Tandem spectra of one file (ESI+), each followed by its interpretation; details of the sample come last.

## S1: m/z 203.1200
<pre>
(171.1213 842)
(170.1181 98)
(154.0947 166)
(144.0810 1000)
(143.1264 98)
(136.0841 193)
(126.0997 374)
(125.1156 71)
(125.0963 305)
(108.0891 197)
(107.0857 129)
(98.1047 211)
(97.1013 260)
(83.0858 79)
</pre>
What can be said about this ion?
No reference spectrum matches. No formula scored well. Fragments with one fitting formula: 144.0810 C10H10N+, 125.0963 C8H13O+, 107.0857 C8H11+, 97.1013 C7H13+, 83.0858 C6H11+. Retention 5.6 min.

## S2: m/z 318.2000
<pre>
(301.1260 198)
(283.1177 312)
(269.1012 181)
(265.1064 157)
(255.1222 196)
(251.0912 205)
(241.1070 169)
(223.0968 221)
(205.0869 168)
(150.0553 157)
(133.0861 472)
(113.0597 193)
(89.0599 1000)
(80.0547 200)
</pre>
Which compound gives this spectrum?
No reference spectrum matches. No formula scored well. Fragments with one fitting formula: 133.0861 C6H13O3+, 113.0597 C6H9O2+, 89.0599 C4H9O2+. Possible markers: 133.0861 (polyethylene glycol unit), 89.0599 (polyethylene glycol unit). Retention 4.7 min.

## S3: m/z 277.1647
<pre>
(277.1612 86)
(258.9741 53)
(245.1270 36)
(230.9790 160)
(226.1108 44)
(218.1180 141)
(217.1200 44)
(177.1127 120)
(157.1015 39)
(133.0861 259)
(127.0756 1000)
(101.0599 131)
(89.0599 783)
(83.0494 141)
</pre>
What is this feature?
Ion formula probably C13H25O6+. Estimated probability 0.80. Retention 5.3 min.
Assigned peaks: 83.0494 = C5H7O+ | 89.0599 = C4H9O2+ | 101.0599 = C5H9O2+ | 127.0756 = C7H11O2+ | 133.0861 = C6H13O3+ | 177.1127 = C8H17O4+

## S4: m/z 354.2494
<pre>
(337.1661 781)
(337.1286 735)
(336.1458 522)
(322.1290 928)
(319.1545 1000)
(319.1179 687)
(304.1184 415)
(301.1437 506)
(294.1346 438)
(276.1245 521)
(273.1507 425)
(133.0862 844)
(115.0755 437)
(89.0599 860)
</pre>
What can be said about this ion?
Composition C16H36NO7+; not identified further. A better scan would help confirm this. Much of the strong signal is not assigned to this ion. Retention 5.3 min.

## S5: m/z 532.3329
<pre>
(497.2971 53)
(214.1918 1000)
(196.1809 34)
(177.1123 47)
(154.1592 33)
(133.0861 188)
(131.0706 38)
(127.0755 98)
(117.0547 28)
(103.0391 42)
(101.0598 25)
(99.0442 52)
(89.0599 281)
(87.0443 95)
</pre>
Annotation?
Likely formula C23H46O12 ([M+NH4]+, ion C23H50NO12+). Retention 5.2 min.

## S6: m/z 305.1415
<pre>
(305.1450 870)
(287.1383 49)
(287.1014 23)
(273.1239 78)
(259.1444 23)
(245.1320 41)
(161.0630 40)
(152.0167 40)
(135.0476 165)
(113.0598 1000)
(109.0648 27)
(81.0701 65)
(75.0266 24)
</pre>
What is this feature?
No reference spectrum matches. Tentative formulas, best first: C14H25O5S+, score 0.18. Fragments with one fitting formula: 113.0598 C6H9O2+, 81.0701 C6H9+. Retention 4.1 min.

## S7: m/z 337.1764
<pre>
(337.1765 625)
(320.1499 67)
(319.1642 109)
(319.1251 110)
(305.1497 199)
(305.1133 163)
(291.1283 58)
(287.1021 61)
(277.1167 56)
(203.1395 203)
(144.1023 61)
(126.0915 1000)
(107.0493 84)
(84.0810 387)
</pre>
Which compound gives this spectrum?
Likely formula C17H24N2O5 ([M+H]+, ion C17H25N2O5+). Likely class: Carboxylic acids and derivatives. Estimated probability 0.88. Retention 4.2 min.
Assigned peaks: 84.0810 = C5H10N+ | 107.0493 = C7H7O+ | 126.0915 = C7H12NO+ | 144.1023 = C7H14NO2+ | 203.1395 = C9H19N2O3+ | 305.1497 = C16H21N2O4+ (loss of CH4O) | 320.1499 = C17H22NO5+ (loss of NH3) | 337.1765 = precursor

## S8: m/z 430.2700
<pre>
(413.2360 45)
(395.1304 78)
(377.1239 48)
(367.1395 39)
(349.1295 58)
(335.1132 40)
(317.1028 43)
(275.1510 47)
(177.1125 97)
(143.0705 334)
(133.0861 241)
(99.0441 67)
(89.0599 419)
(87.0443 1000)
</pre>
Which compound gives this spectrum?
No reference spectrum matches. Tentative formulas, best first: C20H42NNaO5P+, score 0.09. Fragments with one fitting formula: 143.0705 C7H11O3+, 133.0861 C6H13O3+, 99.0441 C5H7O2+, 89.0599 C4H9O2+, 87.0443 C4H7O2+. Possible markers: 133.0861 (polyethylene glycol unit), 89.0599 (polyethylene glycol unit). Retention 4.5 min.

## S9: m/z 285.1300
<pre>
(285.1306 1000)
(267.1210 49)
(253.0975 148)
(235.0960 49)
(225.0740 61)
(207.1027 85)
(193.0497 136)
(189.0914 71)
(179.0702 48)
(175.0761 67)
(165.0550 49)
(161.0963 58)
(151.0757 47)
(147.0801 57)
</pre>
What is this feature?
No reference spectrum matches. No formula scored well. Retention 4.5 min.

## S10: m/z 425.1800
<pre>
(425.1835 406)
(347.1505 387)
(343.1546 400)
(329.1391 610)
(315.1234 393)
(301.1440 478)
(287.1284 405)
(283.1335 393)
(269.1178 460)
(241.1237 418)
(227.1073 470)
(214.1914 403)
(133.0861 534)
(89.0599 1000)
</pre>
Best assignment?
Ion formula probably C21H29O9+. A better scan would help confirm this. Estimated probability 0.75. Retention 5.2 min.
Assigned peaks: 89.0599 = C4H9O2+ | 133.0861 = C6H13O3+ | 227.1073 = C15H15O2+ | 283.1335 = C18H19O3+ | 287.1284 = C17H19O4+ | 301.1440 = C18H21O4+ | 315.1234 = C18H19O5+ | 329.1391 = C19H21O5+ (loss of C2H8O4) | 343.1546 = C20H23O5+ (loss of CH6O4) | 347.1505 = C19H23O6+ (loss of C2H6O3) | 425.1835 = precursor

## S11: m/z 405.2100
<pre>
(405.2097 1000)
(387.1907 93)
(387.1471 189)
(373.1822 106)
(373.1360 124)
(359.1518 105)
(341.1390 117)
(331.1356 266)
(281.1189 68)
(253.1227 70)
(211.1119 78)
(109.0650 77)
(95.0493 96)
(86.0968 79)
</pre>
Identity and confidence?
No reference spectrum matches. No formula scored well. Fragments with one fitting formula: 109.0650 C7H9O+, 95.0493 C6H7O+, 86.0968 C5H12N+. Possible markers: 86.0968 (leucine or isoleucine immonium). Retention 4.7 min.

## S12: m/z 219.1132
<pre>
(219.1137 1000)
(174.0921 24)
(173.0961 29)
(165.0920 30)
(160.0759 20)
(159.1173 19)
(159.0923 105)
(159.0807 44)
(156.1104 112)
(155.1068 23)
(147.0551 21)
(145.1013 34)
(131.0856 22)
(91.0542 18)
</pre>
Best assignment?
Ion formula probably C12H15N2O2+. Estimated probability 0.89. Retention 4.4 min.
Assigned peaks: 91.0542 = C7H7+ | 131.0856 = C10H11+ (loss of C2H4N2O2) | 145.1013 = C11H13+ (loss of CH2N2O2) | 147.0551 = C8H7N2O+ (loss of C4H8O) | 159.0807 = C11H11O+ (loss of CH4N2O) | 159.0923 = C10H11N2+ (loss of C2H4O2) | 160.0759 = C10H10NO+ (loss of C2H5NO) | 165.0920 = C10H13O2+ (loss of C2H2N2) | 174.0921 = C11H12NO+ (loss of CH3NO) | 219.1137 = precursor

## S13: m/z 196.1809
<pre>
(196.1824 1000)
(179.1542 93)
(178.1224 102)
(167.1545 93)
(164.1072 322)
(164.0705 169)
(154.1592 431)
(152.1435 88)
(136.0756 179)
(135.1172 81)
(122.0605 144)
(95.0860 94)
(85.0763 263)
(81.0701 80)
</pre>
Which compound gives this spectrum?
Ion formula probably C11H22N3+. Estimated probability 0.89. Retention 5.2 min.
Assigned peaks: 81.0701 = C6H9+ | 85.0763 = C4H9N2+ | 95.0860 = C7H11+ | 135.1172 = C10H15+ (loss of CH7N3) | 152.1435 = C10H18N+ (loss of CH4N2) | 154.1592 = C10H20N+ (loss of CH2N2) | 167.1545 = C10H19N2+ (loss of CH3N) | 179.1542 = C11H19N2+ (loss of NH3) | 196.1824 = precursor

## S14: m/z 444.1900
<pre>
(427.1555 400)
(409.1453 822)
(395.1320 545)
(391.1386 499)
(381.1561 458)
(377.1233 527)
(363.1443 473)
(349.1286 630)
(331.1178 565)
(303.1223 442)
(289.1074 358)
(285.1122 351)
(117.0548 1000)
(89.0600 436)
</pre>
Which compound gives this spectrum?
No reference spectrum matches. No formula scored well. Fragments with one fitting formula: 117.0548 C5H9O3+, 89.0600 C4H9O2+. Possible markers: 89.0600 (polyethylene glycol unit). Retention 5.4 min.

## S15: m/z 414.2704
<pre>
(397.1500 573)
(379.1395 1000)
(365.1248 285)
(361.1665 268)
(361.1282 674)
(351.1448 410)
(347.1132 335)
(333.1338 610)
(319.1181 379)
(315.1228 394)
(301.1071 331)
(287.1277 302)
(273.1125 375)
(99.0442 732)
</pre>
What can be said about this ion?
Composition C18H40NO9+; not identified further. A better scan would help confirm this. Much of the strong signal is not assigned to this ion. Retention 4.5 min.

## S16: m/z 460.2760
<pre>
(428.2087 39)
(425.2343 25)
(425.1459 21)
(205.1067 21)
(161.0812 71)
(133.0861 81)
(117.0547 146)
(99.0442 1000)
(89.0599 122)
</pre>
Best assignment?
Likely formula C19H38O11 ([M+NH4]+, ion C19H42NO11+). Estimated probability 0.88. Retention 4.2 min.
Assigned peaks: 89.0599 = C4H9O2+ | 99.0442 = C5H7O2+ | 117.0547 = C5H9O3+ | 133.0861 = C6H13O3+ | 161.0812 = C7H13O4+
Ranked candidates for C19H38O11 [M+NH4]+: O=C(O)CCOCCOCCOCCOCCOCCOCCOCCOCCO (0.30) | O=C(CCOCCOCCOCCOCCOCCOCCOCCO)OCCO (in silico) (0.08) | none of these (0.62)

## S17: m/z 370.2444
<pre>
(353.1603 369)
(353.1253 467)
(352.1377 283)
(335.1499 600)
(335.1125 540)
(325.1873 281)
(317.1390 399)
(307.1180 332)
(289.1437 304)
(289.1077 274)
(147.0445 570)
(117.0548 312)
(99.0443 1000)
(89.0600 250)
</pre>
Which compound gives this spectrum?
Composition C16H36NO8+; not identified further. A better scan would help confirm this. Much of the strong signal is not assigned to this ion. Retention 4.2 min.

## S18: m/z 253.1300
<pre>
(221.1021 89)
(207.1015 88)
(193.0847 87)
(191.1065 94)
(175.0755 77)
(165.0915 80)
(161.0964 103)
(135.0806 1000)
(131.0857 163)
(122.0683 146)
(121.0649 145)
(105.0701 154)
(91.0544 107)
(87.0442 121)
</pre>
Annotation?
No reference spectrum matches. Tentative formulas, best first: C11H17N4O3+, score 0.14. Fragments with one fitting formula: 135.0806 C9H11O+, 131.0857 C10H11+, 121.0649 C8H9O+, 105.0701 C8H9+, 91.0544 C7H7+, 87.0442 C4H7O2+. Retention 4.4 min.

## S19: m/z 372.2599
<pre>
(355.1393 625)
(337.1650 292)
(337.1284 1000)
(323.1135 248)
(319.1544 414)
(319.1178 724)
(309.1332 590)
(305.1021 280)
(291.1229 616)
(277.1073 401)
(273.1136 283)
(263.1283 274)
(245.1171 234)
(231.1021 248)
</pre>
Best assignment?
Likely formula C16H34O8 ([M+NH4]+, ion C16H38NO8+). Much of the strong signal is not assigned to this ion. Retention 4.5 min.

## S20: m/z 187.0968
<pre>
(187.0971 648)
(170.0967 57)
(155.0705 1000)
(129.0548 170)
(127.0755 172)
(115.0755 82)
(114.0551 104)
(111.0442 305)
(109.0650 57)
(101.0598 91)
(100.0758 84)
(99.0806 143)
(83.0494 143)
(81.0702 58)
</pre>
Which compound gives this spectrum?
Likely formula C9H14O4 ([M+H]+, ion C9H15O4+). Estimated probability 0.73. Retention 4.8 min.
Assigned peaks: 81.0702 = C6H9+ | 83.0494 = C5H7O+ | 99.0806 = C6H11O+ (loss of C3H4O3) | 101.0598 = C5H9O2+ (loss of C4H6O2) | 109.0650 = C7H9O+ (loss of C2H6O3) | 111.0442 = C6H7O2+ (loss of C3H8O2) | 115.0755 = C6H11O2+ (loss of C3H4O2) | 127.0755 = C7H11O2+ (loss of C2H4O2) | 129.0548 = C6H9O3+ (loss of C3H6O) | 155.0705 = C8H11O3+ (loss of CH4O) | 187.0971 = precursor

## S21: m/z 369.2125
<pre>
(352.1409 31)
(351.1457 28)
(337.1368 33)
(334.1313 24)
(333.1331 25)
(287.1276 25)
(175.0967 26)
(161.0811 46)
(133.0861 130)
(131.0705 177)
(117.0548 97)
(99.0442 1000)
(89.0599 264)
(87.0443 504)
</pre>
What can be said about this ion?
Tentatively COC(=O)CCOCCOCCOCCOCCOCCOCCO or a related isomer (C16H32O9, [M+H]+). Estimated probability 0.51. Retention 4.4 min.
Assigned peaks: 87.0443 = C4H7O2+ | 89.0599 = C4H9O2+ | 99.0442 = C5H7O2+ | 117.0548 = C5H9O3+ | 131.0705 = C6H11O3+ | 133.0861 = C6H13O3+ | 161.0811 = C7H13O4+
Ranked candidates for C16H32O9 [M+H]+: COC(=O)CCOCCOCCOCCOCCOCCOCCO (0.27) | none of these (0.73)

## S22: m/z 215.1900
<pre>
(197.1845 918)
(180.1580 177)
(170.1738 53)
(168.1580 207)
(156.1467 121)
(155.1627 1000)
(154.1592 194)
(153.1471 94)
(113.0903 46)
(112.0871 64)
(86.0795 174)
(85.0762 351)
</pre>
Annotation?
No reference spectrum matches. No formula scored well. Fragments with one fitting formula: 154.1592 C10H20N+. Retention 5.2 min.

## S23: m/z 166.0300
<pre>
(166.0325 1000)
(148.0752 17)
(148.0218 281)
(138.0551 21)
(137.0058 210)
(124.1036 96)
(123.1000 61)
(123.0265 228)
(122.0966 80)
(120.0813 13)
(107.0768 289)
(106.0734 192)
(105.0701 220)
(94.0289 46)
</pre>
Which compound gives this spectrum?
Likely formula C8H7NOS ([M+H]+, ion C8H8NOS+). Retention 5.1 min.

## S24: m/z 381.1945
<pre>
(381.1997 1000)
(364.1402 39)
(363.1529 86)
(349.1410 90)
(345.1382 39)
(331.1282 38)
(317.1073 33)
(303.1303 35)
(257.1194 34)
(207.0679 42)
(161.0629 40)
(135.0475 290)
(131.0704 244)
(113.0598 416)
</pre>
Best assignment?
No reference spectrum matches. No formula scored well. Fragments with one fitting formula: 131.0704 C6H11O3+, 113.0598 C6H9O2+. Retention 4.0 min.

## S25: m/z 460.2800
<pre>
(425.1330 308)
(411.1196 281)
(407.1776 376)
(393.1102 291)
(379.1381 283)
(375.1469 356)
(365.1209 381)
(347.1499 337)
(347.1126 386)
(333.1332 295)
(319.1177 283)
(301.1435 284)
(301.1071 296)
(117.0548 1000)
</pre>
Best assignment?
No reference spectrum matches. No formula scored well. Fragments with one fitting formula: 117.0548 C5H9O3+. Retention 5.5 min.

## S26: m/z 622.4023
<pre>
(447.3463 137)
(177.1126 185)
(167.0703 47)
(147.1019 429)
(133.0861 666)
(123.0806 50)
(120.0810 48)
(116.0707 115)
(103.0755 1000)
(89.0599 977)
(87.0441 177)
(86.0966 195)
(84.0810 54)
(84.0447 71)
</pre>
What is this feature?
[M+NH4]+ of C27H56O14; best candidate, uncertain: COCCOCCOCCOCCOCCOCCOCCOCCOCCOCCOCCOCCOCCO. Likely class: Organooxygen compounds. Estimated probability 0.60. Retention 5.1 min.
Assigned peaks: 87.0441 = C4H7O2+ | 89.0599 = C4H9O2+ | 103.0755 = C5H11O2+ | 123.0806 = C8H11O+ | 133.0861 = C6H13O3+ | 147.1019 = C7H15O3+ | 167.0703 = C9H11O3+ | 177.1126 = C8H17O4+
Ranked candidates for C27H56O14 [M+NH4]+: COCCOCCOCCOCCOCCOCCOCCOCCOCCOCCOCCOCCOCCO (0.60) | none of these (0.40)

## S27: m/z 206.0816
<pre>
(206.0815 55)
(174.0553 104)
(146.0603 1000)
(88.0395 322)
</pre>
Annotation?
Likely formula C11H11NO3 ([M+H]+, ion C11H12NO3+). Estimated probability 0.90. Retention 5.4 min.
Assigned peaks: 88.0395 = C3H6NO2+ | 146.0603 = C9H8NO+ (loss of C2H4O2) | 174.0553 = C10H8NO2+ (loss of CH4O) | 206.0815 = precursor

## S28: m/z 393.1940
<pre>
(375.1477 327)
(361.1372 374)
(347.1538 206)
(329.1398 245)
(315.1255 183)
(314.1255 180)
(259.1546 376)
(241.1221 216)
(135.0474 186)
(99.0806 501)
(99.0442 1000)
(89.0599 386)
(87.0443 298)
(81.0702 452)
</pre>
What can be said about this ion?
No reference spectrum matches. No formula scored well. Fragments with one fitting formula: 99.0806 C6H11O+, 99.0442 C5H7O2+, 89.0599 C4H9O2+, 87.0443 C4H7O2+, 81.0702 C6H9+. Possible markers: 89.0599 (polyethylene glycol unit). Retention 4.7 min.

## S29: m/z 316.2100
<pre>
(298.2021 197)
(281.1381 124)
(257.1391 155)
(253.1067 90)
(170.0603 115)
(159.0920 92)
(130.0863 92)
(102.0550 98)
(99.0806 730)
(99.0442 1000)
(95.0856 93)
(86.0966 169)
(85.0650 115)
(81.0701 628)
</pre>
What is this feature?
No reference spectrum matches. Tentative formulas, best first: C14H31NNaO5+, score 0.12. Fragments with one fitting formula: 130.0863 C6H12NO2+, 102.0550 C4H8NO2+, 99.0806 C6H11O+, 99.0442 C5H7O2+, 95.0856 C7H11+, 86.0966 C5H12N+, 85.0650 C5H9O+, 81.0701 C6H9+. Possible markers: 86.0966 (leucine or isoleucine immonium). Retention 4.8 min.

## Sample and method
Source given for the study: environmental samples
Acquired on: Q Exactive
Material: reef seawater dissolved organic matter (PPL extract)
Extract: solid-phase extraction (PPL)
Setting: coral reef, Moorea
Dataset: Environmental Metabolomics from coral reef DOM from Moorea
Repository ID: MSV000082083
